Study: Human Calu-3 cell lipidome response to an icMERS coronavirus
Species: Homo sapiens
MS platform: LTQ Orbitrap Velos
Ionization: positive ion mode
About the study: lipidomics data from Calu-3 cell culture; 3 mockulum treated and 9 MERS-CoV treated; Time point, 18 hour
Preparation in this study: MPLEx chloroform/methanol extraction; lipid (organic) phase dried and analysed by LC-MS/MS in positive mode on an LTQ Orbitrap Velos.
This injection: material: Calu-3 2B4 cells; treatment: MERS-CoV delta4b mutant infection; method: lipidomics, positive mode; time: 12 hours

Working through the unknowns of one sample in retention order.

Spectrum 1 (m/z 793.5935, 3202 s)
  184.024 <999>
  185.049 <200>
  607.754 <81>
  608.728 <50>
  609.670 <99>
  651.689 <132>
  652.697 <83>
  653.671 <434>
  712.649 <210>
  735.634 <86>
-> Best ion formula, uncertain: C46H83NO7P+. The selected precursor is its M+1 isotope peak.

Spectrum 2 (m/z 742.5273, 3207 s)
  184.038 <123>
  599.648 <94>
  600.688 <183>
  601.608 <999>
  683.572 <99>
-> Best ion formula, uncertain: C41H75NO8P+. The selected precursor is its M+2 isotope peak.

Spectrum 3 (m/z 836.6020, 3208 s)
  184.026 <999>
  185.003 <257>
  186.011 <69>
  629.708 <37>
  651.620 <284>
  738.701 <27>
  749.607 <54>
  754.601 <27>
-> Best ion formula, uncertain: C48H85NO8P+. The selected precursor is its M+2 isotope peak.

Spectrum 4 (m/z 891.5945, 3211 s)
  317.118 <42> C21H17O3+
  583.377 <117> C32H56O7P+
  607.303 <155>
  631.603 <999> C42H79O3+
  709.654 <48>
  806.596 <102>
  809.735 <80>
  832.562 <67>
  833.670 <65>
  873.726 <196>
-> Best ion formula, uncertain: C47H88O13P+. Another ion of the same compound would help confirm this. Estimated probability 0.71.

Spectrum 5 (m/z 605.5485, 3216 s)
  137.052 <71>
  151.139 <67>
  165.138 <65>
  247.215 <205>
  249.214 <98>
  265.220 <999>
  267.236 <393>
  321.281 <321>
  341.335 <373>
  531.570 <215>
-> The ion is C39H73O4+. A better scan would help confirm this. Some main peaks are unassigned, so the spectrum may be mixed.

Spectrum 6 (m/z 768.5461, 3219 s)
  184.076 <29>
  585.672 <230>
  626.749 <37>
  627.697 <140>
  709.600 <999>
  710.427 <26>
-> Best ion formula, uncertain: C41H80NNaO8P+. A better scan would help confirm this. Some main peaks are unassigned, so the spectrum may be mixed.

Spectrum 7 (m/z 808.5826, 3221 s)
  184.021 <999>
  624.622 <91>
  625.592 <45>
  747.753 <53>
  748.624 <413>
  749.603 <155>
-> Best ion formula, uncertain: C46H83NO8P+.

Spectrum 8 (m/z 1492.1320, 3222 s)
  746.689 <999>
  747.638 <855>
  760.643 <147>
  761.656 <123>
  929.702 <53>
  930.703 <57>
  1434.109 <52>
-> Best ion formula, uncertain: C82H161N2O16P2+. Another ion of the same compound would help confirm this. Some main peaks are unassigned, so the spectrum may be mixed.

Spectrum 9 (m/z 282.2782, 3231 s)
  95.085 <83> C7H11+
  97.101 <134> C7H13+
  111.117 <98> C8H15+
  114.091 <106> C6H12NO+
  128.107 <89> C7H14NO+
  135.117 <118> C10H15+
  149.133 <104> C11H17+
  247.242 <351> C18H31+
  265.253 <314> C18H33O+
  282.280 <999> precursor
-> Tentatively the lipid FA 18:1 amide (C18H35NO, [M+H]+). Estimated probability 0.61.

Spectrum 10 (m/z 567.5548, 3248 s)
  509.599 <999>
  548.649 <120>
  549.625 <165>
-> Reads as inorganic or metal-containing ion. A better scan would help confirm this. Estimated probability 0.78.

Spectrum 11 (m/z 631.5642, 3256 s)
  95.085 <529> C7H11+
  97.101 <182> C7H13+
  109.101 <366> C8H13+
  121.101 <145> C9H13+
  123.117 <221> C9H15+
  161.133 <111> C12H17+
  273.258 <109> C20H33+
  341.305 <999> C21H41O3+
  395.316 <119> C24H43O4+
  631.567 <822> precursor
-> Ion C41H75O4+, likely [M+H-H2O]+ of C41H76O5; structure open. Likely class: Glycerolipids. Estimated probability 0.91.

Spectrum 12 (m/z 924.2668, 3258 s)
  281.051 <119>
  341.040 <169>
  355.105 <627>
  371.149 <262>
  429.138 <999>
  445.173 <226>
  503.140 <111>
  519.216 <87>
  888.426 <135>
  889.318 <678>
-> Reads as siloxane background ion. A better scan would help confirm this. Estimated probability 0.93.

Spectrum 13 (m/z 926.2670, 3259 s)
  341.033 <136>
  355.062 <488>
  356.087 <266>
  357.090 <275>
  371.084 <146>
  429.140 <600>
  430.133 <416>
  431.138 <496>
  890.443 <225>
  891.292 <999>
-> Reads as siloxane background ion. A better scan would help confirm this. Estimated probability 0.93.

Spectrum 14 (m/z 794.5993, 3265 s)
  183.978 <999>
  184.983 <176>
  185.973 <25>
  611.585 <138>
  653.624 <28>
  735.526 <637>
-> Best ion formula, uncertain: C46H85NO7P+. A better scan would help confirm this.

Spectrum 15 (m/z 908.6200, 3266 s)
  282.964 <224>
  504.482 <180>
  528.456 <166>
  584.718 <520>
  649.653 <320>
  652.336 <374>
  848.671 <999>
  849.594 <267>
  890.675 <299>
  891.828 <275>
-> Best ion formula, uncertain: C47H91NO13P+. Some main peaks are unassigned, so the spectrum may be mixed.

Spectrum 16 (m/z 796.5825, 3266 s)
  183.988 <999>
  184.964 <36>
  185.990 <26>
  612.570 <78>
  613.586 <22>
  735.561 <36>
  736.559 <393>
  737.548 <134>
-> Best ion formula, uncertain: C45H83NO8P+. A better scan would help confirm this.

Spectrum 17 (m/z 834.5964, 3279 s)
  184.049 <999>
  649.620 <54>
  650.647 <39>
  651.644 <55> C46H83O+
  747.624 <96>
  774.640 <199>
  775.634 <208>
-> Best ion formula, uncertain: C48H85NO8P+. A better scan would help confirm this. Estimated probability 0.77.

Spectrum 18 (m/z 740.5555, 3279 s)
  146.982 <182> C2H5NaO4P+
  184.073 <33>
  535.509 <310>
  557.491 <147>
  681.483 <999> C37H71NaO7P+
  740.557 <264> precursor
-> Tentatively the lipid PC O-32:1 (C40H80NO7P, [M+Na]+). Estimated probability 0.55.

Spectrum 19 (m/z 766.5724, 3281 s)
  183.993 <999> C7H5O4P+•
  480.438 <28>
  526.372 <112>
  625.559 <373>
  706.520 <46> C41H73NO6P+
  707.545 <86>
-> Best ion formula, uncertain: C44H81NO7P+. Estimated probability 0.72.

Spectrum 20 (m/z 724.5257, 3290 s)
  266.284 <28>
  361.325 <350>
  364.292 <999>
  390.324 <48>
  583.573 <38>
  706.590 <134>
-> Best ion formula, uncertain: C41H75NO7P+. A better scan would help confirm this.

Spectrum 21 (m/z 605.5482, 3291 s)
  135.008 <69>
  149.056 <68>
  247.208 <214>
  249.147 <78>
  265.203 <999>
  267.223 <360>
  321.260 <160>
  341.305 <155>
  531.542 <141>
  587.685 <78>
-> The ion is C39H73O4+. A better scan would help confirm this. Some main peaks are unassigned, so the spectrum may be mixed.

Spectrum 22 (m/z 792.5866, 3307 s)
  184.049 <999>
  478.395 <173>
  504.385 <471>
  505.500 <91> C34H65O2+
  552.380 <56> C31H55NO5P+
  607.714 <117>
  651.602 <364>
  663.907 <366>
  732.570 <180> C44H79NO5P+
  733.565 <148>
-> Tentatively the lipid PC 38:4 (C46H84NO8P, [M+H-H2O]+). A better scan would help confirm this. Estimated probability 0.66.

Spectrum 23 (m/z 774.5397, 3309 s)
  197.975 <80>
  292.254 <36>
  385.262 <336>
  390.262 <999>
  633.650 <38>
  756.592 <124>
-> Best ion formula, uncertain: C45H77NO7P+. A better scan would help confirm this.

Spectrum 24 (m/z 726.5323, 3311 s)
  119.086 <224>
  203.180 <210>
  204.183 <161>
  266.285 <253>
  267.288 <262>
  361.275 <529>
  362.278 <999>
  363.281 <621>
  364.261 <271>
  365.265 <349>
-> Best ion formula, uncertain: C41H75NO7P+. The selected precursor is its M+2 isotope peak. Estimated probability 0.70.

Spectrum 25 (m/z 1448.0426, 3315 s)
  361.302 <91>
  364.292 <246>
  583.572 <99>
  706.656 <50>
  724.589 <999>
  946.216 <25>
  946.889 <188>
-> Best ion formula, uncertain: C82H149N2O14P2+. Another ion of the same compound would help confirm this. Some main peaks are unassigned, so the spectrum may be mixed.

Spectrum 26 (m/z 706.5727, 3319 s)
  184.074 <999> C5H15NO4P+
  266.285 <607> C18H36N+
  267.288 <34>
-> Probably PC O-31:0, C39H80NO7P, as [M+H]+. Estimated probability 0.72.

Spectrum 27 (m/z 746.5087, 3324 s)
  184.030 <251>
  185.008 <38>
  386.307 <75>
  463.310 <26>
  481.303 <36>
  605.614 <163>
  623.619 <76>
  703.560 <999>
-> Best ion formula, uncertain: C41H74NNaO7P+. A better scan would help confirm this. Some main peaks are unassigned, so the spectrum may be mixed.

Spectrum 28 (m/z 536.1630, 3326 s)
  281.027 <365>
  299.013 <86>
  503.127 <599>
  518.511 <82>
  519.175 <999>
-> Reads as siloxane background ion. A better scan would help confirm this. Estimated probability 0.93.

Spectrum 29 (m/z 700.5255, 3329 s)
  266.308 <21>
  337.326 <317>
  364.301 <999> C26H38N+
  390.318 <34>
  682.627 <114>
-> The ion is C39H75NO7P+. Likely class: Glycerophospholipids. A better scan would help confirm this. Estimated probability 0.97.

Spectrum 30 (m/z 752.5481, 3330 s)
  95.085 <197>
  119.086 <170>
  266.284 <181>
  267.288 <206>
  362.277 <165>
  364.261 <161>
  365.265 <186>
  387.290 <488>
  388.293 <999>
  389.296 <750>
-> Fragments with one fitting formula: 119.086 C9H11+, 95.085 C7H11+.

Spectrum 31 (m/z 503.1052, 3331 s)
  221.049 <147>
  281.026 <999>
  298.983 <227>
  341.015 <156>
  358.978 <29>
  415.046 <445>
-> Reads as siloxane background ion. A better scan would help confirm this. Estimated probability 0.93.

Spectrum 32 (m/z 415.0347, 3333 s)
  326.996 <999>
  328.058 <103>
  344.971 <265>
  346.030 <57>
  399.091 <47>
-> Reads as inorganic or metal-containing ion. A better scan would help confirm this. Estimated probability 0.78.

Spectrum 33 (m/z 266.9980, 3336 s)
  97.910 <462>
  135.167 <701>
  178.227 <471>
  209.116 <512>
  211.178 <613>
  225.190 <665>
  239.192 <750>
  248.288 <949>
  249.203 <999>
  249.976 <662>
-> Reads as inorganic or metal-containing ion. A better scan would help confirm this. Estimated probability 0.78.

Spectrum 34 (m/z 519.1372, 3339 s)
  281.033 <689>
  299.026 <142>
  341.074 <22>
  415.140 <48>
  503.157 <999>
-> Reads as siloxane background ion. A better scan would help confirm this. Estimated probability 0.93.
